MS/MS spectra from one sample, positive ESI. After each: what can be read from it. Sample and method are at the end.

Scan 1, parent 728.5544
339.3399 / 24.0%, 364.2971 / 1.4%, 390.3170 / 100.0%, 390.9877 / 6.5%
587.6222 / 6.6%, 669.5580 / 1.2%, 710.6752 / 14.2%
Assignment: Composition C41H79NO7P+; not identified further. A better scan would help confirm this. Retention time: 3371 s.

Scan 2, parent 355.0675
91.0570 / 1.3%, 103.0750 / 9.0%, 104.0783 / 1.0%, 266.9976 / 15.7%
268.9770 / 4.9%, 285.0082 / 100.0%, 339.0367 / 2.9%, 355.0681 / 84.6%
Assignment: Likely siloxane background ion. Retention time: 3374 s.

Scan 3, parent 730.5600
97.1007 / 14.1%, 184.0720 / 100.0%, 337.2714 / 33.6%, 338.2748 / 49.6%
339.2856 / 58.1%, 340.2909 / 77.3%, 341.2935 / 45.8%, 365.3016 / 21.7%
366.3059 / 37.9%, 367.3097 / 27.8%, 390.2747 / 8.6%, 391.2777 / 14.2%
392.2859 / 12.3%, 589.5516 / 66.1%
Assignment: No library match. Formula: undetermined. Low-mass fragments fit 97.1007 C7H13+. Retention time: 3416 s.

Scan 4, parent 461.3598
118.0119 / 2.1%, 120.0225 / 1.8%, 149.0224 / 100.0% (C8H5O3+), 150.9041 / 2.4%
152.8527 / 2.0%, 167.0324 / 2.5%, 187.1236 / 2.0%, 193.1968 / 2.2%
255.1186 / 5.6%, 264.2331 / 2.6%, 264.3293 / 2.5%, 387.1687 / 2.8%
Assignment: C29H49O4+; most likely C29H48O4 as [M+H]+. No structure assigned. Retention time: 3419 s.
Possible structures for C29H48O4 [M+H]+ (probability): 1-O-decyl 2-O-undecyl benzene-1,2-dicarboxylate, CCCCCCCCCCCOC(=O)c1ccccc1C(=O)OCCCCCCCCCC, p=16%; 2-henicosoxycarbonylbenzoic acid, CCCCCCCCCCCCCCCCCCCCCOC(=O)c1ccccc1C(=O)O, p=10%; 2-O-heptan-2-yl 1-O-tetradecyl benzene-1,2-dicarboxylate, CCCCCCCCCCCCCCOC(=O)c1ccccc1C(=O)OC(C)CCCCC, p=3%; other, p=71%

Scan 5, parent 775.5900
120.9654 / 5.6%, 145.9969 / 2.4%, 164.0072 / 14.4%, 184.0720 / 100.0% (C5H15NO4P+)
185.0757 / 12.6%, 463.2187 / 1.9%, 464.2217 / 2.2%, 612.5399 / 2.3%
634.5203 / 12.2%, 651.5290 / 2.3%, 652.5283 / 1.9%, 677.5424 / 1.8%
731.4940 / 4.3%, 732.4971 / 25.1%
Assignment: Likely the lipid PC 34:2 (C42H80NO8P, [M+NH4]+). A better scan would help confirm this. Retention time: 3421 s.

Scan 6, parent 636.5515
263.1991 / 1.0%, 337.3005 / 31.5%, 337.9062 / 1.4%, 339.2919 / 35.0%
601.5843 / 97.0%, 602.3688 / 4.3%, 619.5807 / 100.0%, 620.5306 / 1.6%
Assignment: Likely inorganic or metal-containing ion. Retention time: 3425 s.

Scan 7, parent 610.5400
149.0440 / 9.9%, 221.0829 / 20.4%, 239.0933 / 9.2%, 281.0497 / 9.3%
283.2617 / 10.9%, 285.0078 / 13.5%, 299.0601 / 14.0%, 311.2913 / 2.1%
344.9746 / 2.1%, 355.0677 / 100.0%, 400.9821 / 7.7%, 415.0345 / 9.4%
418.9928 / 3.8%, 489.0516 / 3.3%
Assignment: Likely siloxane background ion. Retention time: 3427 s.

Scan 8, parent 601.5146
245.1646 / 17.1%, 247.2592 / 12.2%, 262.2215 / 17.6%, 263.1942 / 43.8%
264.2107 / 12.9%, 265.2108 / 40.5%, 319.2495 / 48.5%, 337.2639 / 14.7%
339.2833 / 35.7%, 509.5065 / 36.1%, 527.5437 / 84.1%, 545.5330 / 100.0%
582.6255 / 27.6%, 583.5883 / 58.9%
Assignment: Tentative composition C39H69O4+. Much of the strong signal is not assigned to this ion. Retention time: 3431 s.

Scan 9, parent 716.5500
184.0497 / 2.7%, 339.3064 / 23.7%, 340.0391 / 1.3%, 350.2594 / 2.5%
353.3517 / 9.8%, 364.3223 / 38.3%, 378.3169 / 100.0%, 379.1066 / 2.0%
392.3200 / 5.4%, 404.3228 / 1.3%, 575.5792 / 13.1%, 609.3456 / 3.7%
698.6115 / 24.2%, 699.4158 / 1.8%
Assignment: Composition C40H79NO7P+; not identified further. A better scan would help confirm this. Retention time: 3459 s.

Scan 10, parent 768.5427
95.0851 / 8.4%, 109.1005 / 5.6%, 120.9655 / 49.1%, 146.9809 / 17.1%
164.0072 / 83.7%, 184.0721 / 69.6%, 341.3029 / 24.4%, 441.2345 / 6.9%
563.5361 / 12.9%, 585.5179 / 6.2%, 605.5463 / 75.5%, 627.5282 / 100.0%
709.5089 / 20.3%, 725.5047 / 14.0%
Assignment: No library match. Formula: undetermined. Low-mass fragments fit 109.1005 C8H13+, 95.0851 C7H11+. Retention time: 3463 s.

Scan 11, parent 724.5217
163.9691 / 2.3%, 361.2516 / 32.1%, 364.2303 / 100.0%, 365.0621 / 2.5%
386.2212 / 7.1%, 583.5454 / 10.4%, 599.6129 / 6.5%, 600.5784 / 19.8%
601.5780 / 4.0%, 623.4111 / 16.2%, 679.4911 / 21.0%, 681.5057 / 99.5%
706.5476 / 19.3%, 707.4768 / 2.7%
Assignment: Composition C39H76NNaO7P+; not identified further. A better scan would help confirm this. Retention time: 3466 s.

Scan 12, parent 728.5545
337.3170 / 15.0%, 339.3447 / 22.7%, 355.1390 / 4.6%, 364.3028 / 41.9%
365.3138 / 16.0%, 371.1266 / 3.4%, 390.3130 / 100.0% (C28H40N+), 390.9183 / 5.4%
391.7107 / 2.1%, 392.3432 / 58.2%, 429.0968 / 1.8%, 587.6040 / 4.7%
669.6069 / 9.8%, 710.6223 / 30.4%
Assignment: Tentative composition C41H79NO7P+. Class: Glycerophospholipids. A better scan would help confirm this. Retention time: 3495 s.

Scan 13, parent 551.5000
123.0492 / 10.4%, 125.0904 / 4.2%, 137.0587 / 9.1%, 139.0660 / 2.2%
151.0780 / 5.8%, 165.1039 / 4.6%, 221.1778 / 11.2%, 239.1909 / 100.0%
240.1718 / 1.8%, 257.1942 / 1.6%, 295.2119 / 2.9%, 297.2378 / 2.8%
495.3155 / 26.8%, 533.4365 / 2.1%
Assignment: Composition C35H67O4+; not identified further. A better scan would help confirm this. Retention time: 3503 s.

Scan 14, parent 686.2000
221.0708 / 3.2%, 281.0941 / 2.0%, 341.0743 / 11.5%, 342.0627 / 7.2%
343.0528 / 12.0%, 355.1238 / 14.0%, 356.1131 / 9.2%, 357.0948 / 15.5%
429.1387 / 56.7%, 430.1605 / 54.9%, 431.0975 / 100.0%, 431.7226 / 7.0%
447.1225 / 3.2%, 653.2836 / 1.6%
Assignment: Likely siloxane background ion. A better scan would help confirm this. Retention time: 3512 s.

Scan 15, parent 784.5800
146.9809 / 100.0% (C2H5NaO4P+), 184.0720 / 57.3%, 185.0755 / 1.5%, 309.2765 / 2.2%
441.2348 / 3.9%, 500.3079 / 1.5%, 579.5307 / 46.3%, 600.5603 / 1.9%
601.5125 / 89.0% (C37H70NaO4+), 643.5917 / 2.0%, 724.5551 / 2.1%, 725.5022 / 59.2%
725.6181 / 2.0%, 784.5774 / 40.6% (C42H84NNaO8P+ (precursor))
Assignment: Tentative composition C42H84NNaO8P+. Retention time: 3519 s.

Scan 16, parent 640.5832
100.1107 / 4.2%, 240.2012 / 2.6%, 279.3195 / 3.0%, 283.2614 / 100.0% (C18H35O2+)
284.2649 / 87.6%, 285.2677 / 6.4%, 311.2921 / 81.3% (C20H39O2+), 312.2956 / 85.8%
313.2963 / 9.4%, 338.6585 / 3.3%, 398.0807 / 4.4%, 447.3263 / 3.5%
461.7300 / 3.5%, 577.6650 / 2.7%
Assignment: Tentative composition C39H78NO5+. Retention time: 3520 s.

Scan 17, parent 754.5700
91.0537 / 25.3% (C7H7+), 93.0694 / 39.3% (C7H9+), 95.0851 / 76.0% (C7H11+), 107.0850 / 39.9% (C8H11+)
109.1006 / 40.4% (C8H13+), 120.9654 / 40.6%, 121.1005 / 44.4% (C9H13+), 135.1160 / 34.1% (C10H15+)
146.9809 / 100.0%, 266.2826 / 43.3% (C18H36N+), 294.3136 / 68.8% (C20H40N+), 363.2868 / 83.2% (C23H39O3+)
391.3182 / 81.2% (C25H43O3+), 392.2901 / 30.5% (C20H43NO4P+)
Assignment: Composition C43H81NO7P+; not identified further. Retention time: 3523 s.

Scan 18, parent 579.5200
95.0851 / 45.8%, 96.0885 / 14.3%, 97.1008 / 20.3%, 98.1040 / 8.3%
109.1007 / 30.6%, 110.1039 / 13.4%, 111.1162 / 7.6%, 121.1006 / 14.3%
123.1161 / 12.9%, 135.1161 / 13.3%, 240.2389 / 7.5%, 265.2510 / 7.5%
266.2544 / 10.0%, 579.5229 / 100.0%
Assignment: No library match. Formula: undetermined. Low-mass fragments fit 135.1161 C10H15+, 123.1161 C9H15+, 121.1006 C9H13+, 111.1162 C8H15+, 109.1007 C8H13+, 97.1008 C7H13+, 95.0851 C7H11+. Retention time: 3526 s.

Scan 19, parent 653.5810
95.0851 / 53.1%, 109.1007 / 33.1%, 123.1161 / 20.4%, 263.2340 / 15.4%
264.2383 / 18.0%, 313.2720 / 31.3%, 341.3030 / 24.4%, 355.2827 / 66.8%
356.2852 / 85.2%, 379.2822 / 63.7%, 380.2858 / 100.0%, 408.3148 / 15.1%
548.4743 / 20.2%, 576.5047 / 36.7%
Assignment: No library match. Formula: undetermined. Low-mass fragments fit 123.1161 C9H15+, 109.1007 C8H13+, 95.0851 C7H11+. Retention time: 3527 s.

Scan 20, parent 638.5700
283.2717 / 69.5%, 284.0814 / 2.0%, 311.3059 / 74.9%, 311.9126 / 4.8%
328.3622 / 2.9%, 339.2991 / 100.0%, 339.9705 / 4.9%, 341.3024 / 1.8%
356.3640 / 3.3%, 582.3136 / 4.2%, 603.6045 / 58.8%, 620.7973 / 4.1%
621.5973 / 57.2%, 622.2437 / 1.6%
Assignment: Composition C39H76NO5+; not identified further. A better scan would help confirm this. Much of the strong signal is not assigned to this ion. Retention time: 3538 s.

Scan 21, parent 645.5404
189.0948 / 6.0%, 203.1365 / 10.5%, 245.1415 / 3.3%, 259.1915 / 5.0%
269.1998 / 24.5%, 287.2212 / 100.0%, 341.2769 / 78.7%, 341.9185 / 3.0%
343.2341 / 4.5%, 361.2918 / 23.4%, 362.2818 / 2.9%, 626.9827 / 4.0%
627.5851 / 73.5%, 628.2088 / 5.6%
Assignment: Tentative composition C41H73O5+. A better scan would help confirm this. Retention time: 3541 s.

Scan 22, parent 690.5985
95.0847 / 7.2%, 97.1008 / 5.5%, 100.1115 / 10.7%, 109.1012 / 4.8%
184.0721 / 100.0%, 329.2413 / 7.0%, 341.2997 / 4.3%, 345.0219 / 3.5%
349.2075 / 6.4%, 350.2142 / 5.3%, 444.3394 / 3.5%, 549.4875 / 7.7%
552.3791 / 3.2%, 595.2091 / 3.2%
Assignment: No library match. Formula: undetermined. Low-mass fragments fit 100.1115 C6H14N+, 97.1008 C7H13+, 95.0847 C7H11+. Retention time: 3542 s.

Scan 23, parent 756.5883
95.0850 / 19.1% (C7H11+), 97.1007 / 12.2% (C7H13+), 109.1006 / 14.6% (C8H13+), 121.1004 / 8.2% (C9H13+)
123.1160 / 7.0% (C9H15+), 135.1160 / 8.8% (C10H15+), 146.9808 / 100.0%, 184.0720 / 11.2% (C5H15NO4P+)
292.2981 / 23.9% (C20H38N+), 367.3183 / 89.5% (C23H43O3+), 390.2742 / 15.4% (C20H41NO4P+), 441.2346 / 6.0%
551.4992 / 29.8% (C35H67O4+), 573.4810 / 13.5%
Assignment: Composition C43H83NO7P+; not identified further. Class: Glycerophospholipids. Retention time: 3543 s.

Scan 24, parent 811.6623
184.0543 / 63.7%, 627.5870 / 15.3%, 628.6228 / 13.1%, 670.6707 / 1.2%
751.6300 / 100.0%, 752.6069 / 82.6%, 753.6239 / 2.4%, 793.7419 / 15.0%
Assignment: Tentative composition C47H92N2O6P+. This ion alone may not settle the call. Retention time: 3554 s.

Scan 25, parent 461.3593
100.1116 / 5.9%, 142.1208 / 2.9%, 149.0224 / 100.0% (C8H5O3+), 166.9822 / 3.5%
170.9483 / 3.0%, 195.0963 / 4.4%, 237.7871 / 3.7%, 238.8406 / 2.9%
255.1181 / 14.4%, 326.0082 / 3.7%, 331.1119 / 3.7%, 341.2996 / 4.7%
387.1703 / 6.8%, 461.3532 / 9.2%
Assignment: C29H49O4+; most likely C29H48O4 as [M+H]+. No structure assigned. Class: Benzene and substituted derivatives. A better scan would help confirm this. Retention time: 3574 s.
Possible structures for C29H48O4 [M+H]+ (probability): 1-O-decyl 2-O-undecyl benzene-1,2-dicarboxylate, CCCCCCCCCCCOC(=O)c1ccccc1C(=O)OCCCCCCCCCC, p=18%; 2-henicosoxycarbonylbenzoic acid, CCCCCCCCCCCCCCCCCCCCCOC(=O)c1ccccc1C(=O)O, p=7%; 1-O-decyl 2-O-(9-methyldecyl) benzene-1,2-dicarboxylate, CCCCCCCCCCOC(=O)c1ccccc1C(=O)OCCCCCCCCC(C)C, p=3%; other, p=72%

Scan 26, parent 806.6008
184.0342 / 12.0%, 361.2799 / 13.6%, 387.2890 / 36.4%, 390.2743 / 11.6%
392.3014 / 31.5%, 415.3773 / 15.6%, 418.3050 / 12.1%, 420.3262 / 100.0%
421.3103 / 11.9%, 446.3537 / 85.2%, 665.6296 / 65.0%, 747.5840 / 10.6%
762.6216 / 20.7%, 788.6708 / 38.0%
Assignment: Tentative composition C47H85NO7P+. Retention time: 3577 s.

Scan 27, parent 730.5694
266.2447 / 1.2%, 339.2637 / 22.3% (C17H40O4P+), 364.2385 / 71.1%, 367.3038 / 22.3%
390.2311 / 1.9%, 392.2778 / 100.0% (C23H38NO4+), 393.1194 / 2.6%, 420.3799 / 1.5%
589.5812 / 3.2%, 712.5963 / 25.7%
Assignment: Tentative composition C41H81NO7P+. Class: Glycerophospholipids. A better scan would help confirm this. Retention time: 3580 s.

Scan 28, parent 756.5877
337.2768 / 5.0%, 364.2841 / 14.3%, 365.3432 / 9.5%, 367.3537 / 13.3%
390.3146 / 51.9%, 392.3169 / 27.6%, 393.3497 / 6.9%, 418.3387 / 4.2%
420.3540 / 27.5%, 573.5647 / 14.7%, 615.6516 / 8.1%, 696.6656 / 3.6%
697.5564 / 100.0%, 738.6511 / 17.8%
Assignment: Tentative composition C43H83NO7P+. A better scan would help confirm this. Retention time: 3604 s.

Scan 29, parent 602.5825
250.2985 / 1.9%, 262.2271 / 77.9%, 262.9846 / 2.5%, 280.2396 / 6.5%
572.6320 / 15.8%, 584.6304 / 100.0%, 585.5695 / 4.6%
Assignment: Composition C40H76NO2+; not identified further. A better scan would help confirm this. Much of the strong signal is not assigned to this ion. Retention time: 3609 s.

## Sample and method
Source: Mus musculus
Instrument: LTQ Orbitrap Velos
Preparation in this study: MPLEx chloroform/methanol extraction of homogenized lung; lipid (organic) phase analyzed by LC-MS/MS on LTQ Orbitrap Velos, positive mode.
Treatment: mock infection (PBS)
Time: 2 days
Method: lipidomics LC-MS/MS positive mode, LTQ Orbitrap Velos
Material: lung
Title: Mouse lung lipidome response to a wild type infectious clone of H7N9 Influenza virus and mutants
Keywords: omics, lipidomics, H7N9
MassIVE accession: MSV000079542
